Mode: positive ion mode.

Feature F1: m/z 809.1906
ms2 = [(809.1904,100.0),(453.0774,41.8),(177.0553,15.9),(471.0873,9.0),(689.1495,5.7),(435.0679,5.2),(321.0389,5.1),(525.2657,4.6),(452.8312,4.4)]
The ion is C37H38NaO19+. Observed at 2.4 min.

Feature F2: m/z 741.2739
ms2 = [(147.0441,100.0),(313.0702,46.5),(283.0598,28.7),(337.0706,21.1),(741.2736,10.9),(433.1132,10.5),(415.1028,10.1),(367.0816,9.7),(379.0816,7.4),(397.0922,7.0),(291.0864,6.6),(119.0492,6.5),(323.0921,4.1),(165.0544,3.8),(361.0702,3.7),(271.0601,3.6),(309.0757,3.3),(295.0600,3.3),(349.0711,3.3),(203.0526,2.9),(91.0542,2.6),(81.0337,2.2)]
Ranked ion formulas (unconfirmed): C36H46NaO15+ 0.29. Observed at 2.7 min.

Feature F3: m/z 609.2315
ms2 = [(609.2305,100.0,"C31H38NaO11+ (precursor)"),(175.0373,20.0,"C8H8NaO3+"),(413.1559,16.7,"C21H26NaO7+"),(399.1415,13.7,"C20H24NaO7+"),(219.0644,3.4,"C12H11O4+"),(152.1166,3.3),(397.8062,3.2),(450.3199,3.1),(203.0697,2.9,"C12H11O3+"),(262.7213,2.8),(89.9233,2.6),(146.9733,2.4)]
Best ion formula, uncertain: C31H38NaO11+. Estimated probability 0.71. Observed at 3.1 min.
Chance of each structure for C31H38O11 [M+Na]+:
24% COc1cc(C(O)C(CO)Oc2c(OC)cc(C3Oc4c(OC)cc(CCCO)cc4C3CO)cc2OC)ccc1O
19% COc1cc(CC2COC(c3cc(OC)c(OC(CO)C(O)c4ccc(O)c(OC)c4)c(OC)c3)C2CO)ccc1O
57% none of these

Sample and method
Sample origin: Cucumis melo
Mass spectrometer: Q Exactive
Sample: material: stem 1; treatment: uninoculated control
Data set: bacterized plants
Accession: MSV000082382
